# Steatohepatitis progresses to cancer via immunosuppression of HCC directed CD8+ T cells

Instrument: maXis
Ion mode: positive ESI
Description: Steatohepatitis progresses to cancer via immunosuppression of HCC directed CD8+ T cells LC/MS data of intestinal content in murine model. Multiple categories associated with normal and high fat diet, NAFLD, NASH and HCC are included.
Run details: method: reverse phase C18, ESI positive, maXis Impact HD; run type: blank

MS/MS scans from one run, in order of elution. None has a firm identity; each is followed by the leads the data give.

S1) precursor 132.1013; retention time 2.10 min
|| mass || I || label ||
|| 86.095 || 999 || C5H12N+ (CH2O2 lost) ||
|| 109.061 || 81 ||  ||
|| 113.961 || 96 ||  ||
|| 118.911 || 40 ||  ||
|| 132.102 || 977 || precursor ||
Interpretation: C6H14NO2+; most likely C6H13NO2 as [M+H]+. No structure assigned. Likely class: Carboxylic acids and derivatives. Estimated probability 0.90.
Chance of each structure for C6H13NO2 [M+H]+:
- Isoleucine, CCC(C)C(N)C(=O)O, p=26%
- Leucine, CC(C)CC(N)C(=O)O, p=5%
- none of these, p=69%

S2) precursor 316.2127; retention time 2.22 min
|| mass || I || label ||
|| 81.066 || 18 ||  ||
|| 84.081 || 14 || C5H10N+ ||
|| 102.091 || 222 || C5H12NO+ ||
|| 103.096 || 21 ||  ||
|| 115.036 || 24 ||  ||
|| 123.114 || 69 ||  ||
|| 128.107 || 54 || C7H14NO+ ||
|| 150.021 || 12 ||  ||
|| 162.026 || 14 ||  ||
|| 164.064 || 12 ||  ||
|| 184.174 || 20 ||  ||
|| 255.100 || 14 ||  ||
|| 279.961 || 11 ||  ||
|| 316.213 || 999 || precursor ||
Interpretation: Tentative composition C16H30NO5+. This scan alone may not settle the call. Estimated probability 0.72.
Chance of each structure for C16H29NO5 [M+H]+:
- COC(=O)CCC(=O)OCCN1C(C)(C)CC(O)CC1(C)C, p=28%
- C=C(CC(=O)OC)OOCCN1C(C)(C)CC(O)CC1(C)C, p=9%
- none of these, p=63%

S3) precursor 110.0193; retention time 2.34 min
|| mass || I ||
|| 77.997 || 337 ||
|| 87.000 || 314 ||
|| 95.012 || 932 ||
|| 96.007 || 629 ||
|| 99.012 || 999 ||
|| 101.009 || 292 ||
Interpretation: Likely magnesium adduct ion: MgC2H7O2Na+. This scan alone may not settle the call. Estimated probability 0.80.

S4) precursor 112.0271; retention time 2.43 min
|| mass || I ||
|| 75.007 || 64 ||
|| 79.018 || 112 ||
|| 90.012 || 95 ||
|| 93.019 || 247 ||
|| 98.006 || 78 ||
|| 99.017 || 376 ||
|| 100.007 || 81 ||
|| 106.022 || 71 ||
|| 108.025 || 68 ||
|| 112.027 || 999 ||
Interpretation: No formula scored well. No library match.

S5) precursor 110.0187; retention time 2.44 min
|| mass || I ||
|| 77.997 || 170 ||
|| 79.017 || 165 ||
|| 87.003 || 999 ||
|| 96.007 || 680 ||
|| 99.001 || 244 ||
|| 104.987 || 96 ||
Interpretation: Likely magnesium adduct ion: MgC2H7O2Na+. This scan alone may not settle the call. Estimated probability 0.80.

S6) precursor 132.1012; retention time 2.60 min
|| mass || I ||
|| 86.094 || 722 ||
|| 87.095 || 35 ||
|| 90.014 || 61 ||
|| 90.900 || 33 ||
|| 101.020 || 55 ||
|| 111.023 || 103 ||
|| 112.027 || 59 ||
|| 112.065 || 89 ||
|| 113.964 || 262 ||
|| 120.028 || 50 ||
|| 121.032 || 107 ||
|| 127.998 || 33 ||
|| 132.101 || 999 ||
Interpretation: Composition C6H14NO2+; not identified further. This scan alone may not settle the call.

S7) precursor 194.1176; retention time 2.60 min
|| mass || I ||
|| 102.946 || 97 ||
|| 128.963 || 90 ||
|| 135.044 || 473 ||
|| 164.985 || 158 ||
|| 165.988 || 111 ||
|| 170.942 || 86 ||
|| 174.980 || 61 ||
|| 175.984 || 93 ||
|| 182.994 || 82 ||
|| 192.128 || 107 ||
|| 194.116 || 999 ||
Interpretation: Tentative composition C11H16NO2+.

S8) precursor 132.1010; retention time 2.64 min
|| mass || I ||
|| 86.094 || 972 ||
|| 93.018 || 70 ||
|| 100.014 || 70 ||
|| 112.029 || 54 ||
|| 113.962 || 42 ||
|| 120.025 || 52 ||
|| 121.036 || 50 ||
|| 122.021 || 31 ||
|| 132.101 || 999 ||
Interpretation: Composition C6H14NO2+; not identified further. This scan alone may not settle the call.

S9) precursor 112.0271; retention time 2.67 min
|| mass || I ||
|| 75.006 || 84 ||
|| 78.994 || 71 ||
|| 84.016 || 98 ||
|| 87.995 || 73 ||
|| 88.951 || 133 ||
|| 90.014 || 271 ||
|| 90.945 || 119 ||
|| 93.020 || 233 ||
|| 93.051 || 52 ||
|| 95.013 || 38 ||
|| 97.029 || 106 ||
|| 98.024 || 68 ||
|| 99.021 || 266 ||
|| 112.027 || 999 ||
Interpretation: No formula scored well. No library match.

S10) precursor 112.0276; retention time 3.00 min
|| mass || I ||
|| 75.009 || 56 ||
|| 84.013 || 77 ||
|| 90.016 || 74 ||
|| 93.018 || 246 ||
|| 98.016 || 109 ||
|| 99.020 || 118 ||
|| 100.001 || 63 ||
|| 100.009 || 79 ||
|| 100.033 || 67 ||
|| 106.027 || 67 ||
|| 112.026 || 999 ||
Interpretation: No formula scored well. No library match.

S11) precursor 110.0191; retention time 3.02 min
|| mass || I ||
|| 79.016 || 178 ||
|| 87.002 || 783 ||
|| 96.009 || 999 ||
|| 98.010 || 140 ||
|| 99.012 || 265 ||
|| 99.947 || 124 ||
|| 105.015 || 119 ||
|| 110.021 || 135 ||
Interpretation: Likely magnesium adduct ion: MgC2H7O2Na+. Estimated probability 0.81.

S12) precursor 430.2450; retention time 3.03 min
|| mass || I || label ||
|| 115.040 || 18 ||  ||
|| 123.120 || 23 ||  ||
|| 159.065 || 78 || C7H11O4+ ||
|| 160.065 || 19 ||  ||
|| 176.091 || 21 || C7H14NO4+ ||
|| 215.956 || 21 ||  ||
|| 216.123 || 464 || C10H18NO4+ ||
|| 242.139 || 38 || C12H20NO4+ ||
|| 248.944 || 19 ||  ||
|| 298.203 || 18 ||  ||
|| 355.189 || 21 ||  ||
|| 369.191 || 20 || C19H29O7+ (C2H7NO lost) ||
|| 386.067 || 23 ||  ||
|| 430.243 || 999 || precursor ||
Interpretation: [M+H]+ of C21H35NO8; best candidate, uncertain: COC(=O)CCC(=O)OCCN1C(C)(C)CC(OC(=O)CCC(=O)OC)CC1(C)C. Likely class: Carboxylic acids and derivatives. Estimated probability 0.63.
Chance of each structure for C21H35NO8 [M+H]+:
- COC(=O)CCC(=O)OCCN1C(C)(C)CC(OC(=O)CCC(=O)OC)CC1(C)C, p=63%
- CC1(C)CC(OC(=O)CCCC(=O)O)CC(C)(C)N1CCOC(=O)CCCC(=O)O (in silico), p=3%
- none of these, p=34%

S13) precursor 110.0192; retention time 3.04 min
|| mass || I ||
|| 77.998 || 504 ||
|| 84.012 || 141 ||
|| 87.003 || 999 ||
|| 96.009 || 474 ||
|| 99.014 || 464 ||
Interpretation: Likely magnesium adduct ion: MgC2H7O2Na+. Estimated probability 0.81.

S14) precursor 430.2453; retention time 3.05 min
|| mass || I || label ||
|| 115.038 || 37 || C5H7O3+ ||
|| 123.116 || 211 || C9H15+ ||
|| 159.064 || 76 || C7H11O4+ ||
|| 216.124 || 739 || C10H18NO4+ ||
|| 242.136 || 60 || C12H20NO4+ ||
|| 244.948 || 23 ||  ||
|| 297.030 || 30 ||  ||
|| 341.031 || 23 ||  ||
|| 343.109 || 23 ||  ||
|| 355.189 || 26 ||  ||
|| 382.257 || 26 ||  ||
|| 428.246 || 28 ||  ||
|| 430.244 || 999 || precursor ||
Interpretation: [M+H]+ of C21H35NO8; best candidate, uncertain: COC(=O)CCC(=O)OCCN1C(C)(C)CC(OC(=O)CCC(=O)OC)CC1(C)C. Likely class: Carboxylic acids and derivatives. Estimated probability 0.64.
Chance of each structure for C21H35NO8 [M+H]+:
- COC(=O)CCC(=O)OCCN1C(C)(C)CC(OC(=O)CCC(=O)OC)CC1(C)C, p=64%
- CC1(C)CC(OC(=O)CCCC(=O)O)CC(C)(C)N1CCOC(=O)CCCC(=O)O (in silico), p=3%
- none of these, p=33%

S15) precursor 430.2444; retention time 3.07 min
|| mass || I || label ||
|| 84.074 || 24 ||  ||
|| 123.117 || 72 || C9H15+ ||
|| 159.064 || 81 || C7H11O4+ ||
|| 216.121 || 512 || C10H18NO4+ ||
|| 217.130 || 42 ||  ||
|| 264.011 || 23 ||  ||
|| 297.934 || 25 ||  ||
|| 311.170 || 23 || C13H27O8+ ||
|| 323.835 || 26 ||  ||
|| 331.215 || 26 ||  ||
|| 339.048 || 24 ||  ||
|| 387.251 || 26 ||  ||
|| 407.030 || 24 ||  ||
|| 430.245 || 999 || precursor ||
Interpretation: [M+H]+ of C21H35NO8; best candidate, uncertain: COC(=O)CCC(=O)OCCN1C(C)(C)CC(OC(=O)CCC(=O)OC)CC1(C)C. Likely class: Carboxylic acids and derivatives. This scan alone may not settle the call. Estimated probability 0.63.
Chance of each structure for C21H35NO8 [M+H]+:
- COC(=O)CCC(=O)OCCN1C(C)(C)CC(OC(=O)CCC(=O)OC)CC1(C)C, p=63%
- none of these, p=37%

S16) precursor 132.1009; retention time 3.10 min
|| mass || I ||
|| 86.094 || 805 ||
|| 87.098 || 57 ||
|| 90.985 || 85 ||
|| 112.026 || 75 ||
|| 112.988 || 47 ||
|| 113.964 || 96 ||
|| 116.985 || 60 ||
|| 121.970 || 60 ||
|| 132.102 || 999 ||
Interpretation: Tentative composition C6H14NO2+.

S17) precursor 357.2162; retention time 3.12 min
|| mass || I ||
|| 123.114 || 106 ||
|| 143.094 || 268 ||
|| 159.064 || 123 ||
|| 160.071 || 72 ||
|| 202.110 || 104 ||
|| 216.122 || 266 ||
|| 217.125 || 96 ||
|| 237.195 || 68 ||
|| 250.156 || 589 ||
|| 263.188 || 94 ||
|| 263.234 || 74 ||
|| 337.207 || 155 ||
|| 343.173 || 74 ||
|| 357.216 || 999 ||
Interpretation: Neutral losses: HF to 337.207. No formula scored well. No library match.

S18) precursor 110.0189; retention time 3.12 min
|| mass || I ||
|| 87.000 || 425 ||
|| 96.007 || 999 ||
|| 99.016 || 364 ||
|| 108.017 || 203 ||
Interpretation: Likely magnesium adduct ion: MgC2H7O2Na+. This scan alone may not settle the call. Estimated probability 0.80.

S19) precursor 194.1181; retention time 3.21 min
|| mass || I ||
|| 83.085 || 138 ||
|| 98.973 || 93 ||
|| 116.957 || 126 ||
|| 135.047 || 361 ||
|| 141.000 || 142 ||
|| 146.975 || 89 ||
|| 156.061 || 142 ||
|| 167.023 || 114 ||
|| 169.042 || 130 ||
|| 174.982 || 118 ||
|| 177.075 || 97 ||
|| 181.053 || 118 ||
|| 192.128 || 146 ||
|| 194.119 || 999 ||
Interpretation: Tentative composition C11H16NO2+. This scan alone may not settle the call.

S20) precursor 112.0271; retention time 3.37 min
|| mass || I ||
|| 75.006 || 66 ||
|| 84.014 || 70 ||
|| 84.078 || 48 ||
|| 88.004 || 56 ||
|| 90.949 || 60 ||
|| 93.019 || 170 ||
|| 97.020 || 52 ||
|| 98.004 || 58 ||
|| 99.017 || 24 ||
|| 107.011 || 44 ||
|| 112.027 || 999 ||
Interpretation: Small ions: 99.017 C3H3N2O2+. No formula scored well. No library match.

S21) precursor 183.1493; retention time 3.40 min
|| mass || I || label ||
|| 97.968 || 120 ||  ||
|| 117.991 || 52 ||  ||
|| 139.036 || 50 ||  ||
|| 156.035 || 42 ||  ||
|| 156.138 || 999 || C9H18NO+ (HCN lost) ||
|| 157.143 || 120 ||  ||
|| 158.975 || 31 ||  ||
|| 159.967 || 66 ||  ||
|| 160.969 || 37 ||  ||
|| 161.989 || 39 ||  ||
|| 176.971 || 34 ||  ||
|| 183.149 || 782 || precursor ||
Interpretation: C10H19N2O+; most likely C10H18N2O as [M+H]+. No structure assigned. This scan alone may not settle the call. Estimated probability 0.86.

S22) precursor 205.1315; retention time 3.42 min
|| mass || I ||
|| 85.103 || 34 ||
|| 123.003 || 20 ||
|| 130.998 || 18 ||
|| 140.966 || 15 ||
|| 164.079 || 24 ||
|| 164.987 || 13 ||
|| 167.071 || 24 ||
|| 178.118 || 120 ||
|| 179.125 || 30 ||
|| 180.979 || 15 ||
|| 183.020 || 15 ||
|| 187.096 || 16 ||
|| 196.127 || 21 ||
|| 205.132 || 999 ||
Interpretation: Composition C10H18N2NaO+; not identified further. This scan alone may not settle the call.

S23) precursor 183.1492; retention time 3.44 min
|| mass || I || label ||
|| 141.957 || 31 ||  ||
|| 156.138 || 999 || C9H18NO+ (HCN lost) ||
|| 157.142 || 89 ||  ||
|| 159.969 || 104 ||  ||
|| 183.149 || 931 || precursor ||
Interpretation: C10H19N2O+; most likely C10H18N2O as [M+H]+. No structure assigned. This scan alone may not settle the call. Estimated probability 0.89.

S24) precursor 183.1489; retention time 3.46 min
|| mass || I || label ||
|| 141.959 || 46 ||  ||
|| 156.137 || 999 || C9H18NO+ (HCN lost) ||
|| 157.139 || 71 ||  ||
|| 159.968 || 134 ||  ||
|| 183.148 || 869 || precursor ||
Interpretation: C10H19N2O+; most likely C10H18N2O as [M+H]+. No structure assigned. This scan alone may not settle the call. Estimated probability 0.89.

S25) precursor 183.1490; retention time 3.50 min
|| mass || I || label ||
|| 97.963 || 47 ||  ||
|| 106.942 || 38 ||  ||
|| 113.959 || 42 ||  ||
|| 120.913 || 35 ||  ||
|| 121.006 || 35 ||  ||
|| 131.967 || 37 ||  ||
|| 140.958 || 62 ||  ||
|| 141.956 || 166 ||  ||
|| 156.138 || 999 || C9H18NO+ (HCN lost) ||
|| 156.195 || 33 ||  ||
|| 157.142 || 73 ||  ||
|| 159.965 || 95 ||  ||
|| 183.149 || 621 || precursor ||
Interpretation: C10H19N2O+; most likely C10H18N2O as [M+H]+. No structure assigned. This scan alone may not settle the call. Estimated probability 0.91.

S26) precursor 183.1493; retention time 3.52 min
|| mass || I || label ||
|| 97.967 || 166 ||  ||
|| 121.000 || 57 ||  ||
|| 125.982 || 64 ||  ||
|| 141.959 || 191 ||  ||
|| 148.036 || 59 ||  ||
|| 156.037 || 119 ||  ||
|| 156.138 || 886 || C9H18NO+ (HCN lost) ||
|| 157.138 || 66 ||  ||
|| 159.968 || 213 ||  ||
|| 162.040 || 47 ||  ||
|| 171.023 || 55 ||  ||
|| 176.979 || 70 ||  ||
|| 179.112 || 88 ||  ||
|| 183.150 || 999 || precursor ||
Interpretation: C10H19N2O+; most likely C10H18N2O as [M+H]+. No structure assigned. This scan alone may not settle the call. Estimated probability 0.86.

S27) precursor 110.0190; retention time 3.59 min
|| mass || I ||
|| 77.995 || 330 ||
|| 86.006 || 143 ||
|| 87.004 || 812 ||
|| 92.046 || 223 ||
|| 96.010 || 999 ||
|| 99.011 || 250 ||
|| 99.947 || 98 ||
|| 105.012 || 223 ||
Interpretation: Likely magnesium adduct ion: MgC2H7O2Na+. Estimated probability 0.81.

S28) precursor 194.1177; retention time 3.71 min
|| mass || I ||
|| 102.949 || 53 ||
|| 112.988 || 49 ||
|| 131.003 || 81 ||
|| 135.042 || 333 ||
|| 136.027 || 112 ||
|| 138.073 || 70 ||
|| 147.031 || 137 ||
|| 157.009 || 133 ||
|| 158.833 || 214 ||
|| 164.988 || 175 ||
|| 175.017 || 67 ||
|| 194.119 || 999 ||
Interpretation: Tentative composition C11H16NO2+. This scan alone may not settle the call.

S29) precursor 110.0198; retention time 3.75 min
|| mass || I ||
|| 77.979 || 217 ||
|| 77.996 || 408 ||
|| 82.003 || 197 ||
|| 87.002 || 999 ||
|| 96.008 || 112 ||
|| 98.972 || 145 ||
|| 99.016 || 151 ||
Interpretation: Likely magnesium adduct ion: MgC2H7O2Na+. This scan alone may not settle the call. Estimated probability 0.80.
